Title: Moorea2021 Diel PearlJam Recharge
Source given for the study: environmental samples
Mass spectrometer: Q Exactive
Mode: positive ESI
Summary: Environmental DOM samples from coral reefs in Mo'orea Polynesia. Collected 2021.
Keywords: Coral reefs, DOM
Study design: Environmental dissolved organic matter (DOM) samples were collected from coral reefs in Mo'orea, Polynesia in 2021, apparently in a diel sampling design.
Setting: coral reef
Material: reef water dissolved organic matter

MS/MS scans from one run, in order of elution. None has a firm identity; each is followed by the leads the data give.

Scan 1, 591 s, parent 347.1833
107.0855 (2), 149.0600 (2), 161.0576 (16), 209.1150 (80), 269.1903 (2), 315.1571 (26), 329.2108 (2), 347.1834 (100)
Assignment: Best ion formula, uncertain: C18H28NaO5+. This ion alone may not settle the call. Estimated probability 0.88.
Peak formulas, by exact mass: 161.0576: C8H10NaO2+; 209.1150: C10H18NaO3+; 315.1571: C17H24NaO4+; 347.1834: precursor

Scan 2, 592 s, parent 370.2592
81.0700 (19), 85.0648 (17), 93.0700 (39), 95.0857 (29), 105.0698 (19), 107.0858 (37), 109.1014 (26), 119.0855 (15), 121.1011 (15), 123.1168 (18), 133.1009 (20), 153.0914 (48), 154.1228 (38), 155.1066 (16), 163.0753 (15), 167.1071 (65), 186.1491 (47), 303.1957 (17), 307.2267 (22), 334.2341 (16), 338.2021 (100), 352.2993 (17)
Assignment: The ion is C20H36NO5+. Estimated probability 0.97.
Peak formulas, by exact mass: 81.0700: C6H9+; 85.0648: C5H9O+; 93.0700: C7H9+; 95.0857: C7H11+; 105.0698: C8H9+; 107.0858: C8H11+; 109.1014: C8H13+; 119.0855: C9H11+; 121.1011: C9H13+; 123.1168: C9H15+; 133.1009: C10H13+; 153.0914: C9H13O2+; 154.1228: C9H16NO+; 155.1066: C9H15O2+; 163.0753: C10H11O2+; 167.1071: C10H15O2+; 186.1491: C10H20NO2+; 303.1957: C19H27O3+; 307.2267: C19H31O3+

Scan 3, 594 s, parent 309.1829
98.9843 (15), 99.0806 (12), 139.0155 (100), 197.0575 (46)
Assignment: Best ion formula, uncertain: C14H30O5P+. Estimated probability 0.59.
Peak formulas, by exact mass: 98.9843: H4O4P+; 99.0806: C6H11O+; 139.0155: C3H8O4P+; 197.0575: C6H14O5P+

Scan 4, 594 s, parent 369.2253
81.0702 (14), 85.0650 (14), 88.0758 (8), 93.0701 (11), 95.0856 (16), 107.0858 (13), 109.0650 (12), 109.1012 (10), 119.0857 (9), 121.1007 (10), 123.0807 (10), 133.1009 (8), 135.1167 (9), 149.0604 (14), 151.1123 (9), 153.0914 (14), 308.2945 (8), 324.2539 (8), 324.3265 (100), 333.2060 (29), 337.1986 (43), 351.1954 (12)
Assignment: Ion C18H34NaO6+, likely [M+Na]+ of C18H34O6; structure open. This scan alone may not settle the call. Estimated probability 0.81.
Peak formulas, by exact mass: 81.0702: C6H9+; 85.0650: C5H9O+; 93.0701: C7H9+; 95.0856: C7H11+; 107.0858: C8H11+; 109.0650: C7H9O+; 109.1012: C8H13+; 119.0857: C9H11+; 121.1007: C9H13+; 123.0807: C8H11O+; 133.1009: C10H13+; 135.1167: C10H15+; 149.0604: C9H9O2+; 151.1123: C10H15O+; 153.0914: C9H13O2+; 337.1986: C17H30NaO5+

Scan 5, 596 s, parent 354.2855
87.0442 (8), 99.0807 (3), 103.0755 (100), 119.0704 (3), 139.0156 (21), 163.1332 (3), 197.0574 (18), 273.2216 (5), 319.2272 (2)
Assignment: Ion C17H40NO6+, likely [M+NH4]+ of C17H36O6; structure open. Estimated probability 0.88.
Peak formulas, by exact mass: 87.0442: C4H7O2+; 103.0755: C5H11O2+
Chance of each structure for C17H36O6 [M+NH4]+: CCCCOCCOCCOCOCCOCCOCCCC 48%; CC(C)COCCOCCOCOCCOCCOCC(C)C 12%; other 40%

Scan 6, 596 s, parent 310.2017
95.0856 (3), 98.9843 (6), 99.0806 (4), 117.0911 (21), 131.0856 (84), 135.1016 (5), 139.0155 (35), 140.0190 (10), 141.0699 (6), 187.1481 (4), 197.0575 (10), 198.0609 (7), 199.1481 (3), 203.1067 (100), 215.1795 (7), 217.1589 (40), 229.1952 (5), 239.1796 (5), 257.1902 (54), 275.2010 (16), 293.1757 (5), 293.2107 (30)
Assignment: Ion C17H28NO4+, likely [M+NH4]+ of C17H24O4; structure open. Some main peaks are unassigned, so the spectrum may be mixed.

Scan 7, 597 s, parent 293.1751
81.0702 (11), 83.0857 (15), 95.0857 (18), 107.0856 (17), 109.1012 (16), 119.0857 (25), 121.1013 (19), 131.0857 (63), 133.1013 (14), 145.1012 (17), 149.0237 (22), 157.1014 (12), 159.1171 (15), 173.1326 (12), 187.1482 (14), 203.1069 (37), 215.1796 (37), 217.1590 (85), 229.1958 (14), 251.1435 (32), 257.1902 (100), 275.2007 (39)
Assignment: Ion C17H25O4+, likely [M+H]+ of C17H24O4; structure open. Estimated probability 0.93.
Peak formulas, by exact mass: 81.0702: C6H9+; 83.0857: C6H11+; 95.0857: C7H11+; 107.0856: C8H11+; 109.1012: C8H13+; 119.0857: C9H11+; 121.1013: C9H13+; 131.0857: C10H11+; 133.1013: C10H13+; 145.1012: C11H13+; 149.0237: C8H5O3+; 157.1014: C12H13+; 159.1171: C12H15+; 173.1326: C13H17+; 187.1482: C14H19+; 203.1069: C13H15O2+; 215.1796: C16H23+; 217.1590: C15H21O+

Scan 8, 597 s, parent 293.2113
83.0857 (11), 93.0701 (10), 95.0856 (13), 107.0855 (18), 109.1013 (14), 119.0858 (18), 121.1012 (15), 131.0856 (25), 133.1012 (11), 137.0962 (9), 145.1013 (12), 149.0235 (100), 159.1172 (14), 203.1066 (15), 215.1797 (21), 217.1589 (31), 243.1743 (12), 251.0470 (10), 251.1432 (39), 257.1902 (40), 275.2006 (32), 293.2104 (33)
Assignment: Ion C18H29O3+, likely [M+H]+ of C18H28O3; structure open. Estimated probability 0.86.
Peak formulas, by exact mass: 83.0857: C6H11+; 93.0701: C7H9+; 95.0856: C7H11+; 107.0855: C8H11+; 109.1013: C8H13+; 119.0858: C9H11+; 121.1012: C9H13+; 131.0856: C10H11+; 133.1012: C10H13+; 137.0962: C9H13O+; 145.1013: C11H13+; 159.1172: C12H15+; 215.1797: C16H23+; 217.1589: C15H21O+; 243.1743: C17H23O+; 257.1902: C18H25O+; 275.2006: C18H27O2+; 293.2104: precursor

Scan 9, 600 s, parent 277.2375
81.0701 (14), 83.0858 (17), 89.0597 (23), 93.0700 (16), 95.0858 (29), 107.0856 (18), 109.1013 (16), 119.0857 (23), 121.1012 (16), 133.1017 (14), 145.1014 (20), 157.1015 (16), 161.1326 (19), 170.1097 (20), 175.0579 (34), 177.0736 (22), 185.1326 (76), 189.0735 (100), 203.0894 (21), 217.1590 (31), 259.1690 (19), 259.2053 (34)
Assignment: The ion is C15H33O4+. This scan alone may not settle the call.

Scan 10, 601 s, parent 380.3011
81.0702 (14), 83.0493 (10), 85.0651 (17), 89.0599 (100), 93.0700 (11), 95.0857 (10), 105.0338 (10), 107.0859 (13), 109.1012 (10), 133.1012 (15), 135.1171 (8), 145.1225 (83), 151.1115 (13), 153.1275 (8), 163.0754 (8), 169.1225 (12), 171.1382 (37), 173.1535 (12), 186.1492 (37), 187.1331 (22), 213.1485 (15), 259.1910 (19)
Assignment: Best ion formula, uncertain: C19H42NO6+. Estimated probability 0.51.
Peak formulas, by exact mass: 81.0702: C6H9+; 83.0493: C5H7O+; 85.0651: C5H9O+; 89.0599: C4H9O2+; 93.0700: C7H9+; 95.0857: C7H11+; 105.0338: C7H5O+; 107.0859: C8H11+; 109.1012: C8H13+; 133.1012: C10H13+; 135.1171: C10H15+; 145.1225: C8H17O2+; 151.1115: C10H15O+; 153.1275: C10H17O+; 163.0754: C10H11O2+; 169.1225: C10H17O2+; 171.1382: C10H19O2+; 173.1535: C10H21O2+; 186.1492: C10H20NO2+; 187.1331: C10H19O3+

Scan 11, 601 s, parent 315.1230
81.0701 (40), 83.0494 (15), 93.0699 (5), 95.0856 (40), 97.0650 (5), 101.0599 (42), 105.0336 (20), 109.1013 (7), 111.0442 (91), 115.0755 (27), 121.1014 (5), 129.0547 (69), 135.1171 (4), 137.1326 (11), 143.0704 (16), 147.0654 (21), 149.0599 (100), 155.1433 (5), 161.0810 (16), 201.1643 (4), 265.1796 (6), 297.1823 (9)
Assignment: [M+H]+ of C18H18O5; probably Diethylene glycol dibenzoate, O=C(OCCOCCOC(=O)c1ccccc1)c1ccccc1 or a near isomer. Estimated probability 0.71.
Peak formulas, by exact mass: 81.0701: C6H9+; 83.0494: C5H7O+; 93.0699: C7H9+; 95.0856: C7H11+; 97.0650: C6H9O+; 101.0599: C5H9O2+; 105.0336: C7H5O+; 109.1013: C8H13+; 111.0442: C6H7O2+; 115.0755: C6H11O2+; 121.1014: C9H13+; 129.0547: C6H9O3+; 135.1171: C10H15+; 143.0704: C7H11O3+; 147.0654: C6H11O4+; 149.0599: C9H9O2+; 161.0810: C7H13O4+
Chance of each structure for C18H18O5 [M+H]+: Diethylene glycol dibenzoate, O=C(OCCOCCOC(=O)c1ccccc1)c1ccccc1 25%; other 75%

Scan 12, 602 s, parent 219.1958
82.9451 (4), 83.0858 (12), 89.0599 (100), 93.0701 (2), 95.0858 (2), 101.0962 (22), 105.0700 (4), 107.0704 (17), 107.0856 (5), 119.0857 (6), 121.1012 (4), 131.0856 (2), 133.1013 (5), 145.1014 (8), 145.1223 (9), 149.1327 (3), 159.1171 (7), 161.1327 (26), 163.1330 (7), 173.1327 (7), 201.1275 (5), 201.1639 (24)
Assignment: [M+H]+ of C12H26O3; a weak lead is 1-[2-(2-butoxyethoxy)ethoxy]butane, CCCCOCCOCCOCCCC or something close to it. Class: Organooxygen compounds. Estimated probability 0.51.
Peak formulas, by exact mass: 83.0858: C6H11+; 101.0962: C6H13O+; 107.0704: C4H11O3+; 107.0856: C8H11+; 145.1223: C8H17O2+; 163.1330: C8H19O3+

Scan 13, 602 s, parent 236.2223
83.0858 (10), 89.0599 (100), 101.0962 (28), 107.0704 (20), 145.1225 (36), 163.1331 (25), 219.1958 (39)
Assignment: Likely 1-[2-(2-butoxyethoxy)ethoxy]butane, CCCCOCCOCCOCCCC (C12H26O3, [M+NH4]+). Class: Organooxygen compounds. Estimated probability 0.80.
Peak formulas, by exact mass: 83.0858: C6H11+; 101.0962: C6H13O+ (*CCOCCCC); 107.0704: C4H11O3+; 163.1331: C8H19O3+ (*OCCOCCOCCCC); 219.1958: C12H27O3+
Chance of each structure for C12H26O3 [M+NH4]+: 1-[2-(2-butoxyethoxy)ethoxy]butane, CCCCOCCOCCOCCCC 80%; other 20%

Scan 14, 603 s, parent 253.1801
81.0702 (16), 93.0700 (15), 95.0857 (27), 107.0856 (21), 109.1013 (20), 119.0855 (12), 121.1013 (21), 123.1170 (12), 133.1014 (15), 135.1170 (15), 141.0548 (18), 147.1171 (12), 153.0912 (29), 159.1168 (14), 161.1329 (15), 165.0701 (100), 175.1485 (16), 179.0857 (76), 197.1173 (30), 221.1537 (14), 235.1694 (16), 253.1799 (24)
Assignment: Ion C15H25O3+, likely [M+H]+ of C15H24O3; structure open. Estimated probability 0.94.
Peak formulas, by exact mass: 81.0702: C6H9+; 93.0700: C7H9+; 95.0857: C7H11+; 107.0856: C8H11+; 109.1013: C8H13+; 119.0855: C9H11+; 121.1013: C9H13+; 123.1170: C9H15+; 133.1014: C10H13+; 135.1170: C10H15+; 141.0548: C7H9O3+; 147.1171: C11H15+; 153.0912: C9H13O2+; 159.1168: C12H15+; 161.1329: C12H17+; 175.1485: C13H19+; 197.1173: C11H17O3+; 221.1537: C14H21O2+; 235.1694: C15H23O2+; 253.1799: precursor

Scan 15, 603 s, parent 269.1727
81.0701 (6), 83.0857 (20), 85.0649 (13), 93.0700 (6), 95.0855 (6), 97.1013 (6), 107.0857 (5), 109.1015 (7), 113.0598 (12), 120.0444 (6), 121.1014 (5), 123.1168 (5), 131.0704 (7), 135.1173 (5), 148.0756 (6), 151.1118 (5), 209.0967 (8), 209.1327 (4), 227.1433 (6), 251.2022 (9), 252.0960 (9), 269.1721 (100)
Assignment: Best ion formula, uncertain: C13H26NaO4+. Estimated probability 0.88.
Peak formulas, by exact mass: 81.0701: C6H9+; 83.0857: C6H11+; 85.0649: C5H9O+; 93.0700: C7H9+; 95.0855: C7H11+; 97.1013: C7H13+; 107.0857: C8H11+; 109.1015: C8H13+; 113.0598: C6H9O2+; 121.1014: C9H13+; 123.1168: C9H15+; 131.0704: C6H11O3+; 135.1173: C10H15+; 151.1118: C10H15O+; 269.1721: precursor
